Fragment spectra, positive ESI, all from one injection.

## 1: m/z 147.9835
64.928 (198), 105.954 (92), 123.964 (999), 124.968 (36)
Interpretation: Reads as inorganic or metal-containing ion. (p = 0.80). It comes off at 507 s.

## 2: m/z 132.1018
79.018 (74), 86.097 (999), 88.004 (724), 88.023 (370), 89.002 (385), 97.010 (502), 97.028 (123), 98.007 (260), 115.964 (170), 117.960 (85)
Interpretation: Likely formula C6H13NO2 ([M+H]+, ion C6H14NO2+). Much of the strong signal is not assigned to this ion. It comes off at 314 s.

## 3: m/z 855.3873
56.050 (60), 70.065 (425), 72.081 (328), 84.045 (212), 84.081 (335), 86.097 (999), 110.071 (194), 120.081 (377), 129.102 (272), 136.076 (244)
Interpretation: Fragments with one fitting formula: 120.081 C8H10N+, 86.097 C5H12N+, 70.065 C4H8N+. It comes off at 301 s.

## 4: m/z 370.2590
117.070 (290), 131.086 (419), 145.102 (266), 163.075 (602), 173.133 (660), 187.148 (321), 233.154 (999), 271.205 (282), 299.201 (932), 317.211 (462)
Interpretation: The ion is C20H36NO5+. Class: Fatty Acyls. (p = 1.00). It comes off at 275 s.

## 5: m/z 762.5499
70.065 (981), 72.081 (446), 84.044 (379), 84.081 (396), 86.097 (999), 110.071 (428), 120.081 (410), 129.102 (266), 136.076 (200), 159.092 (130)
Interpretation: Fragments with one fitting formula: 86.097 C5H12N+, 72.081 C4H10N+, 70.065 C4H8N+. It comes off at 279 s.

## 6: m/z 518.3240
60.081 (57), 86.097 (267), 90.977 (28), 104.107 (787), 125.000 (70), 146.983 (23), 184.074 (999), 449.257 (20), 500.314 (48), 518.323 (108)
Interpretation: Likely formula C26H48NO7P ([M+H]+, ion C26H49NO7P+). (p = 0.90). It comes off at 342 s.

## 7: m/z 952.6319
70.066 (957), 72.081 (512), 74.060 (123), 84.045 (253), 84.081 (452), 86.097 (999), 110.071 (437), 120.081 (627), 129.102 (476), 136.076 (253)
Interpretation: Fragments with one fitting formula: 120.081 C8H10N+, 86.097 C5H12N+, 70.066 C4H8N+. It comes off at 274 s.

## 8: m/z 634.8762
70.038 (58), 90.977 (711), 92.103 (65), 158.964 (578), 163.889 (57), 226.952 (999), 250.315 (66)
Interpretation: Reads as inorganic or metal-containing ion. (p = 0.80). It comes off at 537 s.

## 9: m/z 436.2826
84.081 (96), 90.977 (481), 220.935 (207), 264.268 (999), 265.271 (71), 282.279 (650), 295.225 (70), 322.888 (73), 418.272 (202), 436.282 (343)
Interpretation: Tentatively the lipid LPE O-16:2 (C21H42NO6P, [M+H]+). (p = 0.65). It comes off at 356 s.

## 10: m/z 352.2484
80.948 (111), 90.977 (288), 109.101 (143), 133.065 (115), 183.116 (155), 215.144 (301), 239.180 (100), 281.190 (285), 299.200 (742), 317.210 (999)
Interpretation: The ion is C20H34NO4+. It comes off at 306 s.

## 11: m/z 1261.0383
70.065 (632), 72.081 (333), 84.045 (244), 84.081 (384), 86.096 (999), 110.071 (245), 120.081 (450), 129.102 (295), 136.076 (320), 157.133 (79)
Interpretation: Fragments with one fitting formula: 120.081 C8H10N+, 86.096 C5H12N+, 70.065 C4H8N+. It comes off at 300 s.

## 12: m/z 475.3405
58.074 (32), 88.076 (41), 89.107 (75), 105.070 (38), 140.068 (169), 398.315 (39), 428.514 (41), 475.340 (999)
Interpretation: Fragments with one fitting formula: 105.070 C8H9+, 89.107 C4H13N2+, 88.076 C4H10NO+. It comes off at 304 s.

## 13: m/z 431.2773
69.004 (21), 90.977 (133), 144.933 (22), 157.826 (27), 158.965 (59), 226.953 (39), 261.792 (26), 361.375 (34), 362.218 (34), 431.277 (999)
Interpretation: The ion is C24H40NaO5+. This scan alone may not settle the call. It comes off at 280 s.

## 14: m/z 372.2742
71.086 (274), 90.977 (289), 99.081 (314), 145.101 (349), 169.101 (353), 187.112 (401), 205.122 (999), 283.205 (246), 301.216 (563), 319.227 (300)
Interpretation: The ion is C20H38NO5+. Class: Fatty Acyls. (p = 0.99). It comes off at 285 s.

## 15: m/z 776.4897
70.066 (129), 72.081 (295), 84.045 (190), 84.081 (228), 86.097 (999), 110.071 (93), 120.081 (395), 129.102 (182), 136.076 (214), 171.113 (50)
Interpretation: Fragments with one fitting formula: 120.081 C8H10N+, 86.097 C5H12N+, 72.081 C4H10N+. It comes off at 297 s.

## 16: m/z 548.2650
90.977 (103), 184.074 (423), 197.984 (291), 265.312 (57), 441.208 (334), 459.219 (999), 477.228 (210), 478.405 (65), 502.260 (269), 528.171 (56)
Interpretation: Precursor loses CH2O2 to 502.260. It comes off at 391 s.

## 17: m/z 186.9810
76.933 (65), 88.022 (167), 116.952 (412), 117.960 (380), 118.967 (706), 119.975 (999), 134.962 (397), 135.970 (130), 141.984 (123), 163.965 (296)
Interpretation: Reads as inorganic or metal-containing ion. (p = 0.80). It comes off at 505 s.

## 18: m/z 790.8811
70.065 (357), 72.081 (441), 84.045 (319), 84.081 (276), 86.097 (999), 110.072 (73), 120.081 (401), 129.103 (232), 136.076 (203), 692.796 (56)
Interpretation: Fragments with one fitting formula: 120.081 C8H10N+, 86.097 C5H12N+, 72.081 C4H10N+. It comes off at 298 s.

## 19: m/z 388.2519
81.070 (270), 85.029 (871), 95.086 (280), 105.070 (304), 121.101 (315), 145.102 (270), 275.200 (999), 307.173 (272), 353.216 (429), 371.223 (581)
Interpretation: Best ion formula, uncertain: C20H38NO4S+. This scan alone may not settle the call. (p = 0.77). It comes off at 285 s.

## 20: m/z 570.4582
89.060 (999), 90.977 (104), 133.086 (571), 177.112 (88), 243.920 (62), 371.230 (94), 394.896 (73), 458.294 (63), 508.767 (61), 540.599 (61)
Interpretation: Likely formula C29H60O9 ([M+NH4]+, ion C29H64NO9+). Class: Organooxygen compounds. This scan alone may not settle the call. (p = 0.92). It comes off at 440 s.
Candidates for C29H60O9 [M+NH4]+, with the chance of each: CCCCCCCCCCCCCOCCOCCOCCOCCOCCOCCOCCOCCO, p=48%; CC(C)CCCCCCCCCCOCCOCCOCCOCCOCCOCCOCCOCCO, p=4%; CCCCCCCCCCCC(C)OCCOCCOCCOCCOCCOCCOCCOCCO, p=4%; other, p=44%

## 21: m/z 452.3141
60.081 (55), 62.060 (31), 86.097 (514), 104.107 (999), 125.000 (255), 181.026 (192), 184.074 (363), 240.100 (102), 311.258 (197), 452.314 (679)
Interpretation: Likely formula C22H46NO6P ([M+H]+, ion C22H47NO6P+). Class: Glycerophospholipids. (p = 0.97). It comes off at 347 s.

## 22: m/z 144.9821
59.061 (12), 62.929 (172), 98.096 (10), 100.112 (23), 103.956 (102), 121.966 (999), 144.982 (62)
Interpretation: Reads as inorganic or metal-containing ion. (p = 0.80). It comes off at 495 s.

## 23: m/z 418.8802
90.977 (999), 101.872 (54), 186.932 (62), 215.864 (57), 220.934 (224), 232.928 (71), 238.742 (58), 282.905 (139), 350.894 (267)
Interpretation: Reads as inorganic or metal-containing ion. (p = 0.80). It comes off at 409 s.

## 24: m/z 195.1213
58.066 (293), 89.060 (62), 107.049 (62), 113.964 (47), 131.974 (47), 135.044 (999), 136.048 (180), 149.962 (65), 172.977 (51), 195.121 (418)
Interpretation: Tentatively (4-carboxyphenyl)methyl-trimethylazanium, C[N+](C)(C)Cc1ccc(C(=O)O)cc1 (C11H16NO2, [M]+). The selected precursor is its M+1 isotope peak. (p = 0.53). It comes off at 437 s.

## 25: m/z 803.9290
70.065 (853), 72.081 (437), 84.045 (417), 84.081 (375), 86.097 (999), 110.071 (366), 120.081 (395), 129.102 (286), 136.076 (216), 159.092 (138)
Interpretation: Fragments with one fitting formula: 86.097 C5H12N+, 72.081 C4H10N+, 70.065 C4H8N+. It comes off at 279 s.

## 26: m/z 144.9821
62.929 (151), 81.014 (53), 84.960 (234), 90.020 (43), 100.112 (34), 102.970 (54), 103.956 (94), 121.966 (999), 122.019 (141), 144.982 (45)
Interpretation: Reads as inorganic or metal-containing ion. (p = 0.80). It comes off at 313 s.

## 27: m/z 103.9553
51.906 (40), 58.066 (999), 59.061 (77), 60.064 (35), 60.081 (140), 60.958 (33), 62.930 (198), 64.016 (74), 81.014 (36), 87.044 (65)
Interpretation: No confident match or formula. It comes off at 494 s.

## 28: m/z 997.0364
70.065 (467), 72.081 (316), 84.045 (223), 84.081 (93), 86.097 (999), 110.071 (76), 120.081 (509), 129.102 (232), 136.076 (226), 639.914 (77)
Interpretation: Fragments with one fitting formula: 120.081 C8H10N+, 86.097 C5H12N+, 70.065 C4H8N+. It comes off at 334 s.

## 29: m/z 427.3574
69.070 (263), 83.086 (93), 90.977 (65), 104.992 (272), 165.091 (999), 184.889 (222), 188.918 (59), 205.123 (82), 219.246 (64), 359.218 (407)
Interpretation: Best ion formula, uncertain: C29H47O2+. Class: Prenol lipids. (p = 0.78). It comes off at 482 s.
Candidates for C29H46O2 [M+H]+, with the chance of each: CC(C)=CCCC(C)=CCCC(C)CCCC1(C)CCc2c(C)c(O)c(C)c(C)c2O1, p=18%; CC(C)=CCCC(C)CCCC(C)=CCCC1(C)CCc2c(C)c(O)c(C)c(C)c2O1 (in silico), p=4%; other, p=78%

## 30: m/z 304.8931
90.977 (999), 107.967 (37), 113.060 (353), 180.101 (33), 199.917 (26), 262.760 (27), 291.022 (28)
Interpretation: Reads as inorganic or metal-containing ion. (p = 0.80). It comes off at 311 s.

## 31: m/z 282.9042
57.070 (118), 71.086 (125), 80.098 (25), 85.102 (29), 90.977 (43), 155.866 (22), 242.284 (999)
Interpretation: Fragments with one fitting formula: 71.086 C5H11+, 57.070 C4H9+. It comes off at 396 s.

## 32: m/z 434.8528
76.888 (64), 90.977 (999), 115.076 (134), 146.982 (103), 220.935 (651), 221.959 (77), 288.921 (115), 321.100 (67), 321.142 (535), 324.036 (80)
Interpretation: Reads as inorganic or metal-containing ion. (p = 0.80). It comes off at 370 s.

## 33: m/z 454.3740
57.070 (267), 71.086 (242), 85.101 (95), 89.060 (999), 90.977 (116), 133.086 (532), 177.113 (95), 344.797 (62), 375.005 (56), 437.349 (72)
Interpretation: Tentatively CCCCCCCCCCCOCCOCCOCCOCCOCCOCCO or a related isomer (C23H48O7, [M+NH4]+). (p = 0.65). It comes off at 403 s.
Candidates for C23H48O7 [M+NH4]+, with the chance of each: CCCCCCCCCCCOCCOCCOCCOCCOCCOCCO, p=65%; other, p=35%
